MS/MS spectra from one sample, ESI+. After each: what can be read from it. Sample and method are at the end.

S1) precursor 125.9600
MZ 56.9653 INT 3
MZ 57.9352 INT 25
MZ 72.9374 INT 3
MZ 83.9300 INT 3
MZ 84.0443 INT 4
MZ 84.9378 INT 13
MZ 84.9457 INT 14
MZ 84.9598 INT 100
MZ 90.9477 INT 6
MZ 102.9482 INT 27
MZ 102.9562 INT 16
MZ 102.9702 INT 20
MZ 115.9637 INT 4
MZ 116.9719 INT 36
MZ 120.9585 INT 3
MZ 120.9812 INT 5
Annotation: Likely inorganic or metal-containing ion. RT = 10.3 min

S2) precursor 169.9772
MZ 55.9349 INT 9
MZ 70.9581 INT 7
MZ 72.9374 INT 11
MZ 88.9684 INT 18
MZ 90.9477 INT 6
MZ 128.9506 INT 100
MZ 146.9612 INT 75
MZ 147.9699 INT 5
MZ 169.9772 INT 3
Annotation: Likely inorganic or metal-containing ion. RT = 10.3 min

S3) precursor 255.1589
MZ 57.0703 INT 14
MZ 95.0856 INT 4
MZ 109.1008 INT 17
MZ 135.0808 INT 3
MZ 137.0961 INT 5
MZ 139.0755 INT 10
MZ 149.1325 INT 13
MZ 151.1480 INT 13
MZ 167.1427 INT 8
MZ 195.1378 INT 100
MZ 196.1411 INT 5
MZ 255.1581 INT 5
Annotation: Neutral losses: C2H4O2 to 195.1378, C6H10O4 to 109.1008. Main product ions: 195.1378 C12H19O2+, 151.1480 C11H19+, 149.1325 C11H17+, 139.0755 C8H11O2+, 109.1008 C8H13+, 57.0703 C4H9+. Likely formula C14H22O4 ([M+H]+, ion C14H23O4+). RT = 10.3 min

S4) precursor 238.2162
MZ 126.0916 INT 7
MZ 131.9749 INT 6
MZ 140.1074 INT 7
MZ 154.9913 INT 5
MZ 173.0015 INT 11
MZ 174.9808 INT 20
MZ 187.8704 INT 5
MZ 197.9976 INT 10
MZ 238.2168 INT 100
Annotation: No confident formula. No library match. RT = 10.4 min

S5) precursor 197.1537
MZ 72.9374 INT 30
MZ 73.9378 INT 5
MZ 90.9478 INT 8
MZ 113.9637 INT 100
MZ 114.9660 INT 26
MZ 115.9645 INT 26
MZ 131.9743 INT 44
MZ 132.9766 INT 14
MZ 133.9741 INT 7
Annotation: Likely inorganic or metal-containing ion. RT = 10.5 min

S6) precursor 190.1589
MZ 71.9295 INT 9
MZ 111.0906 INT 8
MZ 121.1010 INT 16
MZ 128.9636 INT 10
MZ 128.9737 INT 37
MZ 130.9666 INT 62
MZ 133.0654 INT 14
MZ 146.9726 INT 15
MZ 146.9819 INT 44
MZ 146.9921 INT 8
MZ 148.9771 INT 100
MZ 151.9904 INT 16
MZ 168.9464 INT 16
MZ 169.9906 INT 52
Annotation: The ion is C13H20N+. This scan alone may not settle the call. Some main peaks are unassigned, so the spectrum may be mixed. RT = 10.5 min

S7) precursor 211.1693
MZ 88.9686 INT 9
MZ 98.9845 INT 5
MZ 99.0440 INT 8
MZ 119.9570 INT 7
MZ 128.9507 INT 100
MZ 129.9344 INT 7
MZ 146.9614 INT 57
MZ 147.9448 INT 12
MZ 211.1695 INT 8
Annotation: The ion is C13H23O2+. This scan alone may not settle the call. Some main peaks are unassigned, so the spectrum may be mixed. RT = 10.5 min

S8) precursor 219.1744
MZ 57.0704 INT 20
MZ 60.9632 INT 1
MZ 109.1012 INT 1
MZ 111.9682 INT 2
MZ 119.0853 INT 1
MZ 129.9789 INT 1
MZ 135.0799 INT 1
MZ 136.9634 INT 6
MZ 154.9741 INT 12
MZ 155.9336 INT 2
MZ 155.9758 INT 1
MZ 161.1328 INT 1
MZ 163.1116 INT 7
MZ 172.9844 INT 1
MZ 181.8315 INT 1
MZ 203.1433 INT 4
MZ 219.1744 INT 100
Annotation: Neutral losses: C4H8 to 163.1116. Likely formula C15H22O ([M+H]+, ion C15H23O+). RT = 10.6 min.
Possible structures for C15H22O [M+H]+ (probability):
3,5-Di-tert-butylbenzaldehyde, CC(C)(C)c1cc(C=O)cc(C(C)(C)C)c1: 0.22
C=C1C=C(C(C)(C)C)C(=O)C(C(C)(C)C)=C1: 0.10
none of these: 0.68

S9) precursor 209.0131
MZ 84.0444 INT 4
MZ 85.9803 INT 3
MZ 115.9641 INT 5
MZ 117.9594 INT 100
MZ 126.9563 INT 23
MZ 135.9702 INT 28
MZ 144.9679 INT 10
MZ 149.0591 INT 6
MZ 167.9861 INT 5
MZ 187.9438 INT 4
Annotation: Likely inorganic or metal-containing ion. RT = 10.6 min

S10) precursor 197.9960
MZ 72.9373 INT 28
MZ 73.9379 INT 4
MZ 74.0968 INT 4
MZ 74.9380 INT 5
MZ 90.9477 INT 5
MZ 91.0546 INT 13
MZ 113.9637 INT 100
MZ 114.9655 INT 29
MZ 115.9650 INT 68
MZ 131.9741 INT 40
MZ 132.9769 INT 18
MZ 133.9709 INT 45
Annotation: Likely inorganic or metal-containing ion. RT = 10.6 min

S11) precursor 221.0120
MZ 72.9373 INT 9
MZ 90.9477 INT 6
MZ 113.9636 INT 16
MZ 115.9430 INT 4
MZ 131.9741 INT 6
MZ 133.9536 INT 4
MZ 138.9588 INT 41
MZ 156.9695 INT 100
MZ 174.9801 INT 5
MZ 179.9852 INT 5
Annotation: Likely inorganic or metal-containing ion. RT = 10.7 min

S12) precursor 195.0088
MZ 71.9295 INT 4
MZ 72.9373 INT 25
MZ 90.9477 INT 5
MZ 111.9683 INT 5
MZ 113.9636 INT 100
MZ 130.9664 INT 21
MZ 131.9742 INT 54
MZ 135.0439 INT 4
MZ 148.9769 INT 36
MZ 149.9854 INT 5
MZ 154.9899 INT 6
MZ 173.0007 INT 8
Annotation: Likely inorganic or metal-containing ion. RT = 10.7 min

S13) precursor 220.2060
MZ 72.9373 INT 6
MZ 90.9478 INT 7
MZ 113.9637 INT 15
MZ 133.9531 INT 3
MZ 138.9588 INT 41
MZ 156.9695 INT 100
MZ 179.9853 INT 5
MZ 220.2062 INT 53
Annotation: Likely inorganic or metal-containing ion. RT = 10.7 min

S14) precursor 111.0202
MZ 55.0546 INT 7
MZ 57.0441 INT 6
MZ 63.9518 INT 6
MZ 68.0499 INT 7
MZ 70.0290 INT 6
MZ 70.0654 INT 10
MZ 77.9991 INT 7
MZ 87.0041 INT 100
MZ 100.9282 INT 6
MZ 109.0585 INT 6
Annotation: No confident formula. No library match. RT = 10.8 min

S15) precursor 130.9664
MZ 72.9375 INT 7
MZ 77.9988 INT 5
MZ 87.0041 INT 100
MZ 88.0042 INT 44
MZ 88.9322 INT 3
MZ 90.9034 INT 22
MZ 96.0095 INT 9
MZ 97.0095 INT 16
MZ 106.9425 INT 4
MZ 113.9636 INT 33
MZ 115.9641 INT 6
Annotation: Likely inorganic or metal-containing ion. RT = 10.8 min

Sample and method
Mass spectrometer: Q Exactive
Sample: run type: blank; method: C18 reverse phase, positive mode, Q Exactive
Title: CMI - SEED - Cecum Metabolomics
Accession: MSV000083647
